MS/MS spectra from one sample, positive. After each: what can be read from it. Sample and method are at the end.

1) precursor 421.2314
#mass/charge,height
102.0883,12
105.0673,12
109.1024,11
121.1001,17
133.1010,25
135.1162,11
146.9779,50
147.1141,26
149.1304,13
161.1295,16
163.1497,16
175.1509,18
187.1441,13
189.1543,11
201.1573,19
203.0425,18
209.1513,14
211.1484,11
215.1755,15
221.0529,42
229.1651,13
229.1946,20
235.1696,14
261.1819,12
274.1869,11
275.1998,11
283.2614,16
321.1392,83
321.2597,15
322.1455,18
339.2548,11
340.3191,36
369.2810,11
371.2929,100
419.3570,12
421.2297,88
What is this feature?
Tentative composition C18H39NaO7P+. (p = 0.84). Eluted at 399 s.

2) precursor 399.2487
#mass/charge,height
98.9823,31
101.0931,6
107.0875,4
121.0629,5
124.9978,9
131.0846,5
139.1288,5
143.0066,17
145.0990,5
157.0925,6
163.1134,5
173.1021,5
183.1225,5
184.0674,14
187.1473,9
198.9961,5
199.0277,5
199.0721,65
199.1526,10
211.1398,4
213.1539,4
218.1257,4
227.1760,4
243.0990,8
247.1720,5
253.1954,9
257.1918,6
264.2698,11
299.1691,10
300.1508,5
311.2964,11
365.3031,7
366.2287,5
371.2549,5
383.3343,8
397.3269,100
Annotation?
Peaks explained: 187.1473 C14H19+, 124.9978 C2H6O4P+, 98.9823 H4O4P+. Tentative composition C18H40O7P+. Eluted at 475 s.

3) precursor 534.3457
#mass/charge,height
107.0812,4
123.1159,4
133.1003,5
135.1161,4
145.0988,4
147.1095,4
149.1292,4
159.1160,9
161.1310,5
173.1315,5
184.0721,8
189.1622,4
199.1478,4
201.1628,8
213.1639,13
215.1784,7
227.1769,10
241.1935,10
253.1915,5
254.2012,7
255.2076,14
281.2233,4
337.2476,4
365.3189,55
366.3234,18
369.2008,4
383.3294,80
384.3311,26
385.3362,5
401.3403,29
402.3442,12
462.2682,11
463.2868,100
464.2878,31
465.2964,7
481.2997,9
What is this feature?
Tentative composition C27H52NO7S+. (p = 0.69). Eluted at 328 s.

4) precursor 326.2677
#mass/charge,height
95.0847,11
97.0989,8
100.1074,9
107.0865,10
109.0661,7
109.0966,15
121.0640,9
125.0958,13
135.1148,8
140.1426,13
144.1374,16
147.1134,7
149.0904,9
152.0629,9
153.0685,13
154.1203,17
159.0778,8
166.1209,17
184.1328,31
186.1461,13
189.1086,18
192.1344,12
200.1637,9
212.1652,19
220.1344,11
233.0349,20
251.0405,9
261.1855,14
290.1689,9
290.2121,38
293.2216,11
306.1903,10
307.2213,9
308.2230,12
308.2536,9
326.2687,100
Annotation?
Losses from the precursor: H2O to 308.2536. Tentative composition C19H36NO3+. Eluted at 271 s.

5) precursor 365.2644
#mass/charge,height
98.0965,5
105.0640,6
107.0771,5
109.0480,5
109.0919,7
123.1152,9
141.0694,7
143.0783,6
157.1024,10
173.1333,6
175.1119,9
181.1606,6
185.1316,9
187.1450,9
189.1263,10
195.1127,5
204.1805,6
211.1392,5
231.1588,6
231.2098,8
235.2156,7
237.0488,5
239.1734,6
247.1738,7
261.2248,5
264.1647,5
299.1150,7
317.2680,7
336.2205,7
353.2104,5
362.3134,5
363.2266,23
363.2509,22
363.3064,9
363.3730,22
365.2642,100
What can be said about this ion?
Small ions: 141.0694 C11H9+, 98.0965 C6H12N+. Formula: undetermined. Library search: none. Eluted at 413 s.

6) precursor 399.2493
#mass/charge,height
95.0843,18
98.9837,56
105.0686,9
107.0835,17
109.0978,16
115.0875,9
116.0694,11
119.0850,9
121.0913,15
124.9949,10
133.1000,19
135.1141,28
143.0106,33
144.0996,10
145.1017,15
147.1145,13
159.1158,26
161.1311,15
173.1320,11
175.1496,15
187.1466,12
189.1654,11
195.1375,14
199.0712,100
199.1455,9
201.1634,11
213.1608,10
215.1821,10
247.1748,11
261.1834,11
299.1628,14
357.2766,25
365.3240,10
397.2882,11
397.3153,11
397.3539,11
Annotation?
Tentatively Tri(butoxyethyl)phosphate, CCCCOCCOP(=O)(OCCOCCCC)OCCOCCCC (C18H39O7P, [M+H]+). (p = 0.58). Eluted at 346 s.
Chance of each structure for C18H39O7P [M+H]+: Tri(butoxyethyl)phosphate, CCCCOCCOP(=O)(OCCOCCCC)OCCOCCCC: 58%; none of these: 42%

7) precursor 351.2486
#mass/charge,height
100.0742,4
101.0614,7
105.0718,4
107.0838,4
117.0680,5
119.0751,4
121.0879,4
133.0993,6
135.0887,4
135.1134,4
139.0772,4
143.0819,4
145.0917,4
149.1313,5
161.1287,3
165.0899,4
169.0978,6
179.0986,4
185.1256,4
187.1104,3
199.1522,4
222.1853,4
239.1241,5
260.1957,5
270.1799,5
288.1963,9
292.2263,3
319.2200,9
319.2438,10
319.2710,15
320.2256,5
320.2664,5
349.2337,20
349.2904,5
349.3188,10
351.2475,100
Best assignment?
Losses from the precursor: CH4O to 319.2200. Tentative composition C21H35O4+. This spectrum alone may not be enough to confirm it. Eluted at 366 s.

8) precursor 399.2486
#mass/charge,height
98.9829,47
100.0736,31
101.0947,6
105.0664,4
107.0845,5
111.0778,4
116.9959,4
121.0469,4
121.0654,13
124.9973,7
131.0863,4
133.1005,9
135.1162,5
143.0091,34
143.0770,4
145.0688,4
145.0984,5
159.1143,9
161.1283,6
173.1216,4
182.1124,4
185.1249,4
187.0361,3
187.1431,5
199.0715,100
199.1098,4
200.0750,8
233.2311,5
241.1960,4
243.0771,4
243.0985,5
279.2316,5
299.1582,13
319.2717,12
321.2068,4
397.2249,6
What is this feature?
[M+H]+ of C18H39O7P, probably Tri(butoxyethyl)phosphate, CCCCOCCOP(=O)(OCCOCCCC)OCCOCCCC. (p = 0.82). Eluted at 378 s.
Chance of each structure for C18H39O7P [M+H]+: Tri(butoxyethyl)phosphate, CCCCOCCOP(=O)(OCCOCCCC)OCCOCCCC: 82%; tris[2-(2-methylpropoxy)ethyl] phosphate, CC(C)COCCOP(=O)(OCCOCC(C)C)OCCOCC(C)C: 4%; tris[1-(2-methylpropoxy)ethyl] phosphate, CC(C)COC(C)OP(=O)(OC(C)OCC(C)C)OC(C)OCC(C)C: 4%; none of these: 10%

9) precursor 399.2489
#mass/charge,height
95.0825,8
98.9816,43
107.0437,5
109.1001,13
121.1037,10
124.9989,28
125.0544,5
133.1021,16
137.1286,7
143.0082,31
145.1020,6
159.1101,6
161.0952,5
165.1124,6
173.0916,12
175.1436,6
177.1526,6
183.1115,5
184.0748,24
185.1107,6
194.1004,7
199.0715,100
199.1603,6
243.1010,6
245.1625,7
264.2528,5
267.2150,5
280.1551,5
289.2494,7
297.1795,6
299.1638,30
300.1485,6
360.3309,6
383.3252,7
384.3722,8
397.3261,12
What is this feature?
Tentatively Tri(butoxyethyl)phosphate, CCCCOCCOP(=O)(OCCOCCCC)OCCOCCCC (C18H39O7P, [M+H]+). Class: Organic phosphoric acids and derivatives. (p = 0.58). Eluted at 473 s.
Chance of each structure for C18H39O7P [M+H]+: Tri(butoxyethyl)phosphate, CCCCOCCOP(=O)(OCCOCCCC)OCCOCCCC: 68%; tris[1-(2-methylpropoxy)ethyl] phosphate, CC(C)COC(C)OP(=O)(OC(C)OCC(C)C)OC(C)OCC(C)C: 17%; none of these: 15%

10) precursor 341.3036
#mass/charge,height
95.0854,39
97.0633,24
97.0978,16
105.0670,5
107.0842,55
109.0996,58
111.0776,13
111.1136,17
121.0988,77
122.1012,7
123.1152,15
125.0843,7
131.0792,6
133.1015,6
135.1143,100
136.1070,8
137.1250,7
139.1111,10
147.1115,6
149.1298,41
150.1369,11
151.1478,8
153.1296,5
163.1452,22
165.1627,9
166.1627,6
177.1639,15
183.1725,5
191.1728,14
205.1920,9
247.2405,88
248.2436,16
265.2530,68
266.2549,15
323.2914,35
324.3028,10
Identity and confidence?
Losses from the precursor: H2O to 323.2914. Peaks explained: 265.2530 C18H33O+, 247.2405 C18H31+, 135.1143 C10H15+, 121.0988 C9H13+, 109.0996 C8H13+, 107.0842 C8H11+. Likely formula C21H40O3 ([M+H]+, ion C21H41O3+). Class: Fatty Acyls. (p = 0.88). Eluted at 471 s.

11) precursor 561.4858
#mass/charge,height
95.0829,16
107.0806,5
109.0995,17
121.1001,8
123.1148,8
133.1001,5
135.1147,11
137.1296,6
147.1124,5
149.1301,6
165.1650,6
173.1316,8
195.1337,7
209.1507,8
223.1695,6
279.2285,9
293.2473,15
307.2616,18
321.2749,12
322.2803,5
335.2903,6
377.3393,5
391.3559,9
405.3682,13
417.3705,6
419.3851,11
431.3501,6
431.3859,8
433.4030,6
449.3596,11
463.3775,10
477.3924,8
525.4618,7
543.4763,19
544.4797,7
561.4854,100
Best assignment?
Losses from the precursor: H2O to 543.4763, 2 H2O to 525.4618. Peaks explained: 543.4763 C36H63O3+, 405.3682 C27H49O2+, 321.2749 C21H37O2+, 307.2616 C20H35O2+, 293.2473 C19H33O2+, 109.0995 C8H13+. Tentative composition C36H65O4+. Class: Fatty Acyls. (p = 0.76). Eluted at 375 s.

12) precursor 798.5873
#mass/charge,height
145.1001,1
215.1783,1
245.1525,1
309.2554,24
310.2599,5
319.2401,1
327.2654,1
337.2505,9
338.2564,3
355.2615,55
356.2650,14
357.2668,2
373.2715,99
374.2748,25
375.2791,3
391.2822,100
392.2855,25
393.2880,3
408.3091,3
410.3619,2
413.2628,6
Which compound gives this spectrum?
Tentative composition C48H80NO8+. This ion alone may not settle the call. (p = 0.70). Eluted at 321 s.

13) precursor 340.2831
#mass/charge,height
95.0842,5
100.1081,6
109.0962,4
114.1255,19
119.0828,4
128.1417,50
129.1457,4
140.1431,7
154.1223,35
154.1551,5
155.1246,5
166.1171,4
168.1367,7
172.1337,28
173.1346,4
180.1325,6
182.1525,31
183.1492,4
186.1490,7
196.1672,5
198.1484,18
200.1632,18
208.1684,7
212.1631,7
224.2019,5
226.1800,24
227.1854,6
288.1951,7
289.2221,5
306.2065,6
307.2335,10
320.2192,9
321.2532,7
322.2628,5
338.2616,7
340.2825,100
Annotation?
Tentative composition C20H38NO3+. (p = 0.84). Eluted at 270 s.
Chance of each structure for C20H37NO3 [M+H]+: Rociverine, CCN(CC)CC(C)OC(=O)C1CCCCC1(O)C1CCCCC1: 35%; none of these: 65%

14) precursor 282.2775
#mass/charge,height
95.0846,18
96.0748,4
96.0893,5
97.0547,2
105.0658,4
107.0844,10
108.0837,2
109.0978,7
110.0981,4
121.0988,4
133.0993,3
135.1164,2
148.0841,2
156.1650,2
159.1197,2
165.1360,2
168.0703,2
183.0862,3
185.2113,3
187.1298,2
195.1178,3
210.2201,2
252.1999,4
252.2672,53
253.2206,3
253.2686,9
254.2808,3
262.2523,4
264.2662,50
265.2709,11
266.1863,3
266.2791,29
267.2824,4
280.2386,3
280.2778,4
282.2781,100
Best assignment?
Losses from the precursor: H2O to 264.2662, CH2O to 252.2672. Composition C18H36NO+; not identified further. This scan alone may not settle the call. (p = 0.98). Eluted at 326 s.

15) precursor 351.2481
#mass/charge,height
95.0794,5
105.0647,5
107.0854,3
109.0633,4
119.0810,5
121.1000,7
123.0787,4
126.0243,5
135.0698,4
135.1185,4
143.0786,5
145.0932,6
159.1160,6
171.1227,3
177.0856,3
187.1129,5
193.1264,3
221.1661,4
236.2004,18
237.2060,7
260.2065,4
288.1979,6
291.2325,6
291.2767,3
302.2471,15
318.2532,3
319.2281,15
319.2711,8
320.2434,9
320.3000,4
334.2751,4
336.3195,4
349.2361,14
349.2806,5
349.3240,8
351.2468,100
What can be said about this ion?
Small ions: 159.1160 C12H15+, 107.0854 C8H11+. Formula: undetermined. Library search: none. Eluted at 368 s.

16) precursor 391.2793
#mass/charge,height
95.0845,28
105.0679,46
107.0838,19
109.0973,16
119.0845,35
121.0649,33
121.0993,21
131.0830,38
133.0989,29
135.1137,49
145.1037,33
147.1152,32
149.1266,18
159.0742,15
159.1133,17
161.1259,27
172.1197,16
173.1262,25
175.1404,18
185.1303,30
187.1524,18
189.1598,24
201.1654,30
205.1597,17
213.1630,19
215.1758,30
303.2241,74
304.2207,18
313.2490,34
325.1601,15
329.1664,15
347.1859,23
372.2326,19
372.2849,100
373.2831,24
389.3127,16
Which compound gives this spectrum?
Tentative composition C24H39O4+. Eluted at 452 s.

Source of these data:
Source given for the study: animalia
Instrument: maXis
Preparation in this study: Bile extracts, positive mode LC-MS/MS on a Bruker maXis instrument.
Material: bile
Method: positive mode LC-MS/MS, maXis
Study: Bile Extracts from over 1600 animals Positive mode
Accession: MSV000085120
